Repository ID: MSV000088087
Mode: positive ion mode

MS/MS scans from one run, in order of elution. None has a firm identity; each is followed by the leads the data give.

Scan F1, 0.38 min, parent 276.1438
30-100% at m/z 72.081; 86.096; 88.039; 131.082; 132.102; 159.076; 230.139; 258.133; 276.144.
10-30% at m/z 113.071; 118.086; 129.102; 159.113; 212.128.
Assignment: Neutral losses: H2O to 258.133, CH2O2 to 230.139, CH2O2 + H2O to 212.128. The ion is C12H22NO6+. A better scan would help confirm this. Confidence 0.94.
Candidates for C12H23NO7 [M+H-H2O]+, with the chance of each: CC(C)CC(NC(C=O)C(O)C(O)C(O)CO)C(=O)O 0.20; CC(C)CC(NCC(=O)C(O)C(O)C(O)CO)C(=O)O 0.05; not listed 0.75

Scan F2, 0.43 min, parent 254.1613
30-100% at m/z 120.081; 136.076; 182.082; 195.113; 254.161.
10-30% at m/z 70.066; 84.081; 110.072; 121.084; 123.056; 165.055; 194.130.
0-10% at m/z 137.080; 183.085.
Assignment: Tentative composition C11H20N5O2+. Another ion of the same compound would help confirm this. Confidence 0.80.

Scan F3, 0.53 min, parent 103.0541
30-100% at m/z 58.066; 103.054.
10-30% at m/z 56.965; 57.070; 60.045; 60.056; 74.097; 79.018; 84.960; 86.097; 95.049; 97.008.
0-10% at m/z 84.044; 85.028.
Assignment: No confident formula. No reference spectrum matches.

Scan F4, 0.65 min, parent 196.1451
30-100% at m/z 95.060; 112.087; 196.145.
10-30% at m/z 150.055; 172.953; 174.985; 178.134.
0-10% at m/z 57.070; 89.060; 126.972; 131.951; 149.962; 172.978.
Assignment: Neutral losses: H2O to 178.134. Likely formula C10H17N3O ([M+H]+, ion C10H18N3O+). Class: Fatty Acyls. A better scan would help confirm this. Confidence 0.92.

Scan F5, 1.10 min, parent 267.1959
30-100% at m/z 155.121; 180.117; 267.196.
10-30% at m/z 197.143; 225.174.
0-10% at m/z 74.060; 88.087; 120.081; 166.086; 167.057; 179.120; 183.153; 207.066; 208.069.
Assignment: Small ions: 88.087 C3H10N3+, 74.060 C3H8NO+. No confident formula. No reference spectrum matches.

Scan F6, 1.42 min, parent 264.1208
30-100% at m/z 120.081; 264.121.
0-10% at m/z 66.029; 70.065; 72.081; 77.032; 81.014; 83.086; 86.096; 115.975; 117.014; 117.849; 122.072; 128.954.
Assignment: [M+Na]+ of C12H19NO4; best candidate, uncertain: 3-[2-(2-methoxyphenoxy)ethylamino]propane-1,2-diol, COc1ccccc1OCCNCC(O)CO. Class: Phenol ethers. Another ion of the same compound would help confirm this. Confidence 0.59.

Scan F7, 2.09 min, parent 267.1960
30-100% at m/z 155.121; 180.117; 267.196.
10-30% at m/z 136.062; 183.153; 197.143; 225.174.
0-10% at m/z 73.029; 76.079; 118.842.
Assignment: Small ions: 73.029 C3H5O2+. No confident formula. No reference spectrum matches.

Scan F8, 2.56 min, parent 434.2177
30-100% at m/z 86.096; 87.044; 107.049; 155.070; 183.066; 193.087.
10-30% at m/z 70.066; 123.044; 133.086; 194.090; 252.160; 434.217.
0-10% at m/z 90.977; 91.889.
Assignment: Small ions: 107.049 C7H7O+, 87.044 C4H7O2+, 86.096 C5H12N+. Often a marker: 86.096 (leucine or isoleucine immonium); isomers are possible. No confident formula. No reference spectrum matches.

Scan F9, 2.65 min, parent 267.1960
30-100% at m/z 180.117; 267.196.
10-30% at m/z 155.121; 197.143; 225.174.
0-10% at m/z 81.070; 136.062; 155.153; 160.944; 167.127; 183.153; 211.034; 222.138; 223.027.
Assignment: Small ions: 81.070 C6H9+. No confident formula. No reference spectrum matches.

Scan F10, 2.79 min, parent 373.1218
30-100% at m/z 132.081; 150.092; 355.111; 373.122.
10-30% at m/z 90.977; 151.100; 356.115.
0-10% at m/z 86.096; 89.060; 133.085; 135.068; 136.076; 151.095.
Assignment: Neutral losses: H2O to 355.111. [M+H]+ of C19H20N2O4S, probably Hydroxypioglitazone, CC(O)c1ccc(CCOc2ccc(CC3SC(=O)NC3=O)cc2)nc1. Class: Phenol ethers. Confidence 0.81.
Candidates for C19H20N2O4S [M+H]+, with the chance of each: Hydroxypioglitazone, CC(O)c1ccc(CCOc2ccc(CC3SC(=O)NC3=O)cc2)nc1 0.81; CCc1ccc(C(O)COc2ccc(CC3SC(=O)NC3=O)cc2)nc1 0.06; not listed 0.13

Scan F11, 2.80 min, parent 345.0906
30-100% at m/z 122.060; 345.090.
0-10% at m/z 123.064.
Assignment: Tentative composition C17H17N2O4S+. Confidence 0.70.

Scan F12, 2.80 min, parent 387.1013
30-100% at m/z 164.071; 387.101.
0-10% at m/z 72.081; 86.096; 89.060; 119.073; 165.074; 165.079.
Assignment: [M+H]+ of C19H18N2O5S; best candidate, uncertain: O=C(O)Cc1ccc(CCOc2ccc(CC3SC(=O)NC3=O)cc2)nc1. Class: Phenol ethers. Confidence 0.62.
Candidates for C19H18N2O5S [M+H]+, with the chance of each: O=C(O)Cc1ccc(CCOc2ccc(CC3SC(=O)NC3=O)cc2)nc1 0.62; not listed 0.38

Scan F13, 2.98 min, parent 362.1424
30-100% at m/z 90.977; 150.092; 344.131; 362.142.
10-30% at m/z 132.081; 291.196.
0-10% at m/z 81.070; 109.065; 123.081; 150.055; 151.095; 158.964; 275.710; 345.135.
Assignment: Neutral losses: H2O to 344.131. Small ions: 150.092 C9H12NO+, 132.081 C9H10N+, 123.081 C8H11O+. No confident formula. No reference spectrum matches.

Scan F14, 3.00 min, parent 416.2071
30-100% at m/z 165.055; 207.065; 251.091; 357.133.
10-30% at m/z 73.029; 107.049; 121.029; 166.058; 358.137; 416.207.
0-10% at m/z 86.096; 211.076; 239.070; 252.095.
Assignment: Neutral losses: C3H9N to 357.133. Tentative composition C23H30NO6+. Confidence 0.55.

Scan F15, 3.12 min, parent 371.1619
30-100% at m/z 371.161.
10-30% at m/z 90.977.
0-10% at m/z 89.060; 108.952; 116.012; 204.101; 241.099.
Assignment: Tentative composition C20H28KO4+. Another ion of the same compound would help confirm this.

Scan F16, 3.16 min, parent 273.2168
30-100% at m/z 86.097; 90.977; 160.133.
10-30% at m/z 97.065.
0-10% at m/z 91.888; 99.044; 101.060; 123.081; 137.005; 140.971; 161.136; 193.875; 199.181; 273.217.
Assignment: Small ions: 160.133 C8H18NO2+, 97.065 C6H9O+, 86.097 C5H12N+. Often a marker: 86.097 (leucine or isoleucine immonium); isomers are possible. No confident formula. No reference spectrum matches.

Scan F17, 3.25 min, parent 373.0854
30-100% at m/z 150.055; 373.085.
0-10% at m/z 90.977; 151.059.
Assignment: [M+H]+ of C18H16N2O5S, probably O=C1NC(=O)C(Cc2ccc(OCCc3ccc(C(=O)O)cn3)cc2)S1. Class: Phenol ethers. Confidence 0.77.
Candidates for C18H16N2O5S [M+H]+, with the chance of each: O=C1NC(=O)C(Cc2ccc(OCCc3ccc(C(=O)O)cn3)cc2)S1 0.77; not listed 0.23

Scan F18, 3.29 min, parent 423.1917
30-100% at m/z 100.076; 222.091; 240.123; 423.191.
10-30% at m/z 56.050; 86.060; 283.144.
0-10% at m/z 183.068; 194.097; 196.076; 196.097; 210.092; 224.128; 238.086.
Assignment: Tentatively COc1cc(O)ccc1OCCNCC(O)COc1cccc2[nH]c3ccccc3c12 or a related isomer (C24H26N2O5, [M+H]+). Class: Indoles and derivatives. Confidence 0.53.
Candidates for C24H26N2O5 [M+H]+, with the chance of each: COc1cc(O)ccc1OCCNCC(O)COc1cccc2[nH]c3ccccc3c12 0.42; COc1ccc(O)cc1OCCNCC(O)COc1cccc2[nH]c3ccccc3c12 0.21; COc1ccccc1OCCNCC(O)COc1ccc(O)c2[nH]c3ccccc3c12 0.04; not listed 0.33

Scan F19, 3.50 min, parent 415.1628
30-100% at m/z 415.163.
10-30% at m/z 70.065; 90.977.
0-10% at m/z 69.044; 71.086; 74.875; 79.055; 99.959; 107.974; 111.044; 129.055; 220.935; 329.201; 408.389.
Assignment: The ion is C23H24N2NaO4+. Another ion of the same compound would help confirm this.

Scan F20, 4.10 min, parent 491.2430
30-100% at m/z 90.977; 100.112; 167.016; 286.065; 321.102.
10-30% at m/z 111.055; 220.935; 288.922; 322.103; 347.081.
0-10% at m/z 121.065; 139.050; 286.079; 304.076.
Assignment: Tentative composition C23H35N6O4S+. Confidence 0.84.

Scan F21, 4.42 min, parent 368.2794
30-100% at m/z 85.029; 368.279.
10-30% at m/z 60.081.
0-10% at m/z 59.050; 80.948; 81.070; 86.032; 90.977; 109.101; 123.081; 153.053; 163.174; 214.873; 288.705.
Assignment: The ion is C21H38NO4+. Class: Fatty Acyls. A better scan would help confirm this. Confidence 0.98.

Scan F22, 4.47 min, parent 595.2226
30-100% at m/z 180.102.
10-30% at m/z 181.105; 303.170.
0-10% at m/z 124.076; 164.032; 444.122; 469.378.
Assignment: Tentative composition C33H33FN2NaO6+. Another ion of the same compound would help confirm this. Confidence 0.77.

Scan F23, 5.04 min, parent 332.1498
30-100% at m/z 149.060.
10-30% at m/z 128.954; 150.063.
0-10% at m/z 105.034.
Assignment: Tentative composition C18H22NO5+. Another ion of the same compound would help confirm this. Confidence 0.52.

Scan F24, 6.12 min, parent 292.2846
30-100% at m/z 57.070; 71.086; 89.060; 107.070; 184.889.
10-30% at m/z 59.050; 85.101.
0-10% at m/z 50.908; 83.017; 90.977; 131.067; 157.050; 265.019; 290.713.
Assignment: [M+NH4]+ of C16H34O3; probably 2-(2-dodecoxyethoxy)ethanol, CCCCCCCCCCCCOCCOCCO or a near isomer. Class: Organooxygen compounds. Confidence 0.72.
Candidates for C16H34O3 [M+NH4]+, with the chance of each: 2-(2-dodecoxyethoxy)ethanol, CCCCCCCCCCCCOCCOCCO 0.72; 2-[2-(10-methylundecoxy)ethoxy]ethanol, CC(C)CCCCCCCCCOCCOCCO 0.03; not listed 0.25
